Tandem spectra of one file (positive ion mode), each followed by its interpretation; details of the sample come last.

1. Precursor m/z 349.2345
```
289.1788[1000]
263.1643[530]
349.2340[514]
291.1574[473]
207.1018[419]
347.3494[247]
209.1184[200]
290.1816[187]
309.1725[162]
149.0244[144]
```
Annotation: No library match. Tentative formulas, best first: C21H33O4+ (55% of fragment height). Elutes at 401 s.

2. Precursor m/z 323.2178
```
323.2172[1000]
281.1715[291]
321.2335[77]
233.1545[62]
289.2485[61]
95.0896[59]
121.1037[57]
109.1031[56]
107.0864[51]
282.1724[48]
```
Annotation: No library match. No formula scored well. Losses from the precursor: C3H6 to 281.1715. Fragments with one fitting formula: 107.0864 C8H11+. Elutes at 418 s.

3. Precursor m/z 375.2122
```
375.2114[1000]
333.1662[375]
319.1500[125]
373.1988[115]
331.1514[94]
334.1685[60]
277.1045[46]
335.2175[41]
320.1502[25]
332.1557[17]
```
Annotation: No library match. Tentative formulas, best first: C17H31N2O7+ (71% of fragment height). Losses from the precursor: C3H6 to 333.1662, C4H8 to 319.1500. Elutes at 419 s.

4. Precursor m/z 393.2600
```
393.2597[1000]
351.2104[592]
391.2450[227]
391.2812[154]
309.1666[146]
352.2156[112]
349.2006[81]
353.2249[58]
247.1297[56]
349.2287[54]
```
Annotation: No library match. Tentative formulas, best first: C18H37N2O7+ (56% of fragment height). Losses from the precursor: C3H6 to 351.2104. Elutes at 422 s.

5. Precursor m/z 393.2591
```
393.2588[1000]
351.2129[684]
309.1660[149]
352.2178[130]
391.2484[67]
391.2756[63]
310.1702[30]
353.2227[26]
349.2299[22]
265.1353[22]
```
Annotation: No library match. Tentative formulas, best first: C30H33+ (61% of fragment height). Losses from the precursor: C3H6 to 351.2129. Elutes at 423 s.

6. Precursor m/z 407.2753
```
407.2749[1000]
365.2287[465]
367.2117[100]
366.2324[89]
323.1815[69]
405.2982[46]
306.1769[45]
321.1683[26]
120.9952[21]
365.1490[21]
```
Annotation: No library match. Tentative formulas, best first: C19H39N2O7+ (45% of fragment height). Losses from the precursor: C3H6 to 365.2287. Elutes at 424 s.

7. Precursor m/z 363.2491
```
363.2480[1000] <C20H36NaO4+ precursor>
321.2030[314] <C17H30NaO4+>
361.2708[134]
322.2095[51]
361.3660[40]
251.0463[33]
361.2059[27]
323.2157[24]
323.1824[23]
252.0525[16]
```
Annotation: Best ion formula, uncertain: C20H36NaO4+. Elutes at 425 s.

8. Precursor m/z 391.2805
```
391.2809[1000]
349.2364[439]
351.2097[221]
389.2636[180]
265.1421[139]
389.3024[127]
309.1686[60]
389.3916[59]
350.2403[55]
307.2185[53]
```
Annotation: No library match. No formula scored well. Elutes at 430 s.

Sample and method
Source given for the study: animalia
Instrument: maXis
Preparation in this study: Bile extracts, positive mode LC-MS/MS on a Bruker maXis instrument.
Material: bile
Method: positive mode LC-MS/MS, maXis
Study: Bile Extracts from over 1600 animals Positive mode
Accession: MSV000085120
